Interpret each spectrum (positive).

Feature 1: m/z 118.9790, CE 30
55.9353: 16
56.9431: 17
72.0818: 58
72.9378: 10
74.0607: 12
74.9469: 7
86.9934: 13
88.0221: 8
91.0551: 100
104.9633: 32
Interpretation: Reads as inorganic or metal-containing ion. A better scan would help confirm this. It comes off at 8.4 min.

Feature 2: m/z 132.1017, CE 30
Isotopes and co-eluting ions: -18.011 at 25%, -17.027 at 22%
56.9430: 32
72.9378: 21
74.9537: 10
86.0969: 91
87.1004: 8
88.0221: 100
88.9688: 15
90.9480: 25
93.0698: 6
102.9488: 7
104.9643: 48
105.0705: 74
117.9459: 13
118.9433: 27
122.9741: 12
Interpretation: Composition C6H14NO2+; not identified further. Much of the strong signal is not assigned to this ion. It comes off at 8.4 min.

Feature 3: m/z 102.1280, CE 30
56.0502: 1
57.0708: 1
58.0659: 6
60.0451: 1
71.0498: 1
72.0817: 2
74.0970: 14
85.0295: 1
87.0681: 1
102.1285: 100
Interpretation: Neutral losses: C2H4 to 74.0970. Low-mass fragments fit 74.0970 C4H12N+. It comes off at 8.4 min.

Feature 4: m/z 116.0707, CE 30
56.0506: 22 (C3H6N+ (loss of C2H4O2))
69.0706: 5
70.0662: 90 (C4H8N+ (loss of CH2O2))
71.0498: 12 (C4H7O+ (loss of CH3NO))
72.0452: 29 (C3H6NO+ (loss of C2H4O))
84.0453: 30 (C4H6NO+ (loss of CH4O))
84.9604: 100
88.0762: 66 (C4H10NO+ (loss of CO))
99.0442: 5 (C5H7O2+ (loss of NH3))
102.9706: 6
116.0707: 58 (C5H10NO2+ (precursor))
Interpretation: Ion C5H10NO2+, likely [M+H]+ of C5H9NO2; structure open. It comes off at 8.4 min.

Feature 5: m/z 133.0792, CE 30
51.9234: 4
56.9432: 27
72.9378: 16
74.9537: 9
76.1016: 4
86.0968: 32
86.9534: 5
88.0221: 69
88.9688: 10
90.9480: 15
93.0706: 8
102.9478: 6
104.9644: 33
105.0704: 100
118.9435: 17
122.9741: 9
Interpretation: Best ion formula, uncertain: C5H13N2S+. Much of the strong signal is not assigned to this ion. It comes off at 8.4 min.

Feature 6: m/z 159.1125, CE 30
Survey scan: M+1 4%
72.0451: 100 (C3H6NO+ (loss of C4H9NO))
114.0552: 47 (C5H8NO2+ (loss of C2H7N))
159.1117: 29 (C7H15N2O2+ (precursor))
Interpretation: Tentatively N,N-dimethylmorpholine-4-carboxamide, CN(C)C(=O)N1CCOCC1 (C7H14N2O2, [M+H]+). It comes off at 8.4 min.
Possible structures for C7H14N2O2 [M+H]+ (probability): N,N-dimethylmorpholine-4-carboxamide, CN(C)C(=O)N1CCOCC1 55%; other 45%

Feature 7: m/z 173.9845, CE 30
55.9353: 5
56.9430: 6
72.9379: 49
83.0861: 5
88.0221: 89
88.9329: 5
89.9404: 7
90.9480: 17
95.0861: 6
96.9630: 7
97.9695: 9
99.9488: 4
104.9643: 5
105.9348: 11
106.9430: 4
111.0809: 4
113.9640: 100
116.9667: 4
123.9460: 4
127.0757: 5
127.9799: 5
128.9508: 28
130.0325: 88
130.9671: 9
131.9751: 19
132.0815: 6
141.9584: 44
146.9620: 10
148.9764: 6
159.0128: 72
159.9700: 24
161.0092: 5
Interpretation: Reads as inorganic or metal-containing ion. It comes off at 8.4 min.

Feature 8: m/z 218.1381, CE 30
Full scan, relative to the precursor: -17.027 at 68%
55.0551: 11 (C4H7+)
72.0451: 9
95.0167: 8
97.0662: 9
107.0868: 7 (C8H11+)
109.1024: 8 (C8H13+)
113.0601: 24 (C6H9O2+)
119.0864: 8 (C9H11+ (loss of CH9NO4))
130.0325: 12
137.0963: 30 (C9H13O+ (loss of CH7NO3))
141.0023: 10
151.0766: 23 (C9H11O2+ (loss of CH9NO2))
155.1071: 58 (C9H15O2+ (loss of CH5NO2))
159.1174: 7
165.0926: 27
183.1021: 58 (C10H15O3+ (loss of H2O + NH3))
199.2153: 7
201.1112: 100
Interpretation: Ion C10H20NO4+, likely [M+NH4]+ of C10H16O4; structure open. It comes off at 8.4 min.
Possible structures for C10H16O4 [M+NH4]+ (probability): Camphoric acid, CC1(C(=O)O)CCC(C(=O)O)C1(C)C 36%; 5,7-dioxodecanoic acid, CCCC(=O)CC(=O)CCCC(=O)O 5%; 2-[1-(carboxymethyl)cyclohexyl]acetic acid, O=C(O)CC1(CC(=O)O)CCCCC1 3%; other 56%

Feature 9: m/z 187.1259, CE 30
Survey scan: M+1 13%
81.0706: 5 (C6H9+)
83.0862: 18 (C6H11+)
88.0222: 100 (C3H6NS+ (loss of C6H13N))
109.0656: 10
116.9525: 8
117.9593: 5
119.9751: 7
127.0757: 4
140.1079: 8
142.0691: 6 (C7H12NS+ (loss of C2H7N))
170.1175: 4
187.1272: 90 (C9H19N2S+ (precursor))
Interpretation: Tentatively 3-cyclohexyl-1,1-dimethylthiourea, CN(C)C(=S)NC1CCCCC1 (C9H18N2S, [M+H]+). A better scan would help confirm this. It comes off at 8.4 min.
Possible structures for C9H18N2S [M+H]+ (probability): 3-cyclohexyl-1,1-dimethylthiourea, CN(C)C(=S)NC1CCCCC1 57%; other 43%

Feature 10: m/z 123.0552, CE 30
80.0502: 10 (C5H6N+ (loss of HNCO))
81.0706: 3
94.0655: 2
95.0853: 1
96.0449: 5 (C5H6NO+ (loss of HCN))
106.0290: 2 (C6H4NO+ (loss of NH3))
112.0386: 1
123.0556: 100 (C6H7N2O+ (precursor))
Interpretation: Tentatively Nicotinamide, NC(=O)c1cccnc1 or a related isomer (C6H6N2O, [M+H]+). Class: Pyridines and derivatives. It comes off at 8.4 min.
Possible structures for C6H6N2O [M+H]+ (probability): Nicotinamide, NC(=O)c1cccnc1 33%; Isonicotinamide, NC(=O)c1ccncc1 18%; other 49%

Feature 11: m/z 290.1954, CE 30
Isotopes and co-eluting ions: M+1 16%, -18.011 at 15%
57.0708: 28 (C4H9+)
58.0658: 100 (C3H8N+)
76.0790: 16
88.0761: 17 (C4H10NO+)
101.0602: 38 (C5H9O2+)
109.0656: 22 (C7H9O+)
111.0442: 22 (C6H7O2+)
113.0601: 25 (C6H9O2+)
120.0898: 27
127.0757: 31 (C7H11O2+)
139.1111: 21
140.1438: 83 (C9H18N+)
167.1066: 30
169.0866: 86
195.1012: 19 (C11H15O3+ (loss of C3H13NO2))
209.1171: 37 (C12H17O3+ (loss of C2H11NO2))
227.1277: 28 (C12H19O4+ (loss of C2H9NO))
237.1136: 38
245.0944: 33
255.1234: 23
Interpretation: Best ion formula, uncertain: C14H28NO5+. A better scan would help confirm this. It comes off at 8.4 min.

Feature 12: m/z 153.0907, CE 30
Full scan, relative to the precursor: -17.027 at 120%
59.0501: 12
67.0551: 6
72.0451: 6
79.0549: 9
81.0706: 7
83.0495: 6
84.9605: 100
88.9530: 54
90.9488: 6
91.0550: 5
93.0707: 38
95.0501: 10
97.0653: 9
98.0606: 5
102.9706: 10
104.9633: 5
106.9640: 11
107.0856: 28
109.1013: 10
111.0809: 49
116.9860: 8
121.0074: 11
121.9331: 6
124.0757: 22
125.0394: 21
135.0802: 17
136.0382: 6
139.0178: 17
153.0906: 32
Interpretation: Ion C9H13O2+, likely [M+H]+ of C9H12O2; structure open. It comes off at 8.4 min.

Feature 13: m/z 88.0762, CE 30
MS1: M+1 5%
69.0706: 2
70.0661: 27 (C4H8N+ (loss of H2O))
72.9987: 2
88.0761: 100 (C4H10NO+ (precursor))
Interpretation: Composition C4H10NO+; not identified further. It comes off at 8.4 min.
Possible structures (probability): Diethanolamine, OCCNCCO as [M+H-H2O]+ 28%; 1,2-dimethylaziridin-2-ol, CN1CC1(C)O as [M+H]+ 5%; 2-(1-Aziridinyl)ethanol, OCCN1CC1 as [M+H]+ 4%; other 63%

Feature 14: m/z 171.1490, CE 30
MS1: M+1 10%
72.0451: 18 (C3H6NO+ (loss of C6H13N))
83.0861: 5 (C6H11+ (loss of C3H8N2O))
89.0715: 42 (C3H9N2O+ (loss of C6H10))
111.0811: 2 (C7H11O+ (loss of C2H8N2))
125.0963: 2 (C8H13O+ (loss of CH6N2))
171.1492: 100 (C9H19N2O+ (precursor))
Interpretation: Tentatively 3-Cyclohexyl-1,1-dimethylurea, CN(C)C(=O)NC1CCCCC1 (C9H18N2O, [M+H]+). It comes off at 8.4 min.
Possible structures for C9H18N2O [M+H]+ (probability): 3-Cyclohexyl-1,1-dimethylurea, CN(C)C(=O)NC1CCCCC1 66%; other 34%

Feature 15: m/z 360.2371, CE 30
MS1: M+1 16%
58.0659: 100 (C3H8N+)
70.0789: 72
84.1104: 23
86.0969: 27 (C5H12N+)
88.0762: 57 (C4H10NO+)
101.0602: 26 (C5H9O2+)
140.1439: 51 (C9H18N+)
212.2641: 25
Interpretation: Best ion formula, uncertain: C18H34NO6+. It comes off at 8.5 min.
Possible structures for C18H33NO6 [M+H]+ (probability): CN(C)CCCOC1(C)C(C2COC(C)(C)O2)OC2OC(C)(C)OC21 20%; CN(C)CCCOC1(C)OC(C)(C)OC1C1CC2OC(C)(C)OC2O1 4%; other 76%

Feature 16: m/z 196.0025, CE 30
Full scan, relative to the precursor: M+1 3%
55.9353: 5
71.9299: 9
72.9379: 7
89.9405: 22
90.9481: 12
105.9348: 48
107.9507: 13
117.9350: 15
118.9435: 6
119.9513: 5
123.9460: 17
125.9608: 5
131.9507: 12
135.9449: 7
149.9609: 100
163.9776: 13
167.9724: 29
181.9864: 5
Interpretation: Reads as inorganic or metal-containing ion. It comes off at 8.5 min.

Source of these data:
Organism: Homo sapiens
Mass spectrometer: Agilent 6545 QTOF
Strain: MDA-MB-231
Genotype: KDM2B knockdown (shKDM2B)
Material: breast cancer cells
Extract: 80% methanol
Sample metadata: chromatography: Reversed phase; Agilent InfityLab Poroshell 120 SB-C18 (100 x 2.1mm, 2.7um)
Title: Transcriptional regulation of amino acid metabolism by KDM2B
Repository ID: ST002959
